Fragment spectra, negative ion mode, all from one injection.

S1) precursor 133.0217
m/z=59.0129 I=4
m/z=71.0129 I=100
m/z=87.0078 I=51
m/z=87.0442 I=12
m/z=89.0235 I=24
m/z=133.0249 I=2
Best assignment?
No confident match or formula. The spectrum may be mixed. Retention time: 89 s. Energy setting: 57.

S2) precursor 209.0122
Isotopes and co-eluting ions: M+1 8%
m/z=80.9643 I=100 annotation=HO3S-
m/z=104.9484 I=4
m/z=104.9952 I=7
m/z=125.0015 I=5
m/z=126.8534 I=3
m/z=145.0081 I=4
m/z=209.0120 I=22 annotation=C6H9O6S- precursor
Best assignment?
Likely formula C6H10O6S ([M-H]-, ion C6H9O6S-). This scan alone may not settle the call. Estimated probability 0.93. Retention time: 89 s. Energy setting: 57.

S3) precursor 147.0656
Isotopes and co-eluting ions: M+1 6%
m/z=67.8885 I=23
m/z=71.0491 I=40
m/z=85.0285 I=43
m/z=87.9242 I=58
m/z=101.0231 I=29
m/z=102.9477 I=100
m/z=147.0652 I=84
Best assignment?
Tentative composition C6H11O4-. Retention time: 88 s. Energy setting: 57.

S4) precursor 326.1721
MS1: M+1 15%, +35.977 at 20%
m/z=116.0711 I=43 annotation=C5H10NO2-
m/z=131.0545 I=10
m/z=133.0596 I=9 annotation=C4H9N2O3-
m/z=171.1485 I=13 annotation=C9H19N2O-
m/z=184.0975 I=10 annotation=C9H14NO3-
m/z=206.9258 I=9
m/z=209.0924 I=18 annotation=C10H13N2O3-
m/z=259.9323 I=9
m/z=326.1717 I=100 annotation=C15H24N3O5- precursor
Which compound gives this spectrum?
Likely formula C15H25N3O5 ([M-H]-, ion C15H24N3O5-). This scan alone may not settle the call. Estimated probability 0.88. Retention time: 87 s. Energy setting: 57.
Chance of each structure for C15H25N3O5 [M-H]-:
- 0.17 CC(C)C(NC(=O)C(NC(=O)C1CCC(=O)N1)C(C)C)C(=O)O (in silico)
- 0.83 other

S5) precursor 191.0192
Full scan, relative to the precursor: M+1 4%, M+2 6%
m/z=57.0335 I=5 annotation=C3H5O-
m/z=80.9639 I=5
m/z=85.0284 I=21 annotation=C4H5O2-
m/z=87.0079 I=45 annotation=C3H3O3-
m/z=87.9242 I=15
m/z=102.9480 I=77
m/z=104.9947 I=5
m/z=111.0079 I=100 annotation=C5H3O3- (loss of CH4O4)
m/z=129.0179 I=8 annotation=C5H5O4- (loss of CH2O3)
m/z=146.9377 I=33
m/z=170.9865 I=7
m/z=191.0188 I=20 annotation=C6H7O7- precursor
What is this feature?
Likely Citric acid, O=C(O)CC(O)(CC(=O)O)C(=O)O (C6H8O7, [M-H]-). Likely class: Carboxylic acids and derivatives. Estimated probability 0.88. Retention time: 87 s. Energy setting: 57.
Chance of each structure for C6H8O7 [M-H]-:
- 0.88 Citric acid, O=C(O)CC(O)(CC(=O)O)C(=O)O
- 0.12 other

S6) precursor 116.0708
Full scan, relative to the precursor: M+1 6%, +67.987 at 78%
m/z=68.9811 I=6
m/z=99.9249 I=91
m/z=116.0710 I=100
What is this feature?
Ion formula C5H10NO2-; adduct and structure open. This scan alone may not settle the call. Retention time: 88 s. Energy setting: 57.

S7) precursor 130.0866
m/z=50.0057 I=7
m/z=83.0901 I=8
m/z=88.0395 I=100 annotation=C3H6NO2- (loss of C3H6)
m/z=130.0865 I=96 annotation=C6H12NO2- precursor
Identity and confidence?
Likely formula C6H13NO2 ([M-H]-, ion C6H12NO2-). Estimated probability 0.89. The spectrum may be mixed. Retention time: 89 s. Energy setting: 57.

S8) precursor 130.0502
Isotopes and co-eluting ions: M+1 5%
m/z=69.0003 I=5
m/z=84.9642 I=7
m/z=88.0395 I=100 annotation=C3H6NO2- (loss of C2H2O)
m/z=130.0496 I=8 annotation=C5H8NO3- precursor
What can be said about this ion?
Likely formula C5H9NO3 ([M-H]-, ion C5H8NO3-). Estimated probability 0.78. Retention time: 87 s. Energy setting: 57.
Chance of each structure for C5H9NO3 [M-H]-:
- 0.41 N-acetylalanine, CC(=O)NC(C)C(=O)O
- 0.18 2-(1-hydroxyethenylamino)propanoic acid, C=C(O)NC(C)C(=O)O
- 0.06 N-Acetyl-beta-alanine, CC(=O)NCCC(=O)O
- 0.35 other

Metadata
Mass spectrometer: Thermo Q Exactive HF hybrid Orbitrap
Dose: 20 µM
Medium: Brain Heart Infusion
Treatment: Diazepam
Material: bacterial growth medium
Run type: medium control
Run details: sample source: bacterial growth media
Study: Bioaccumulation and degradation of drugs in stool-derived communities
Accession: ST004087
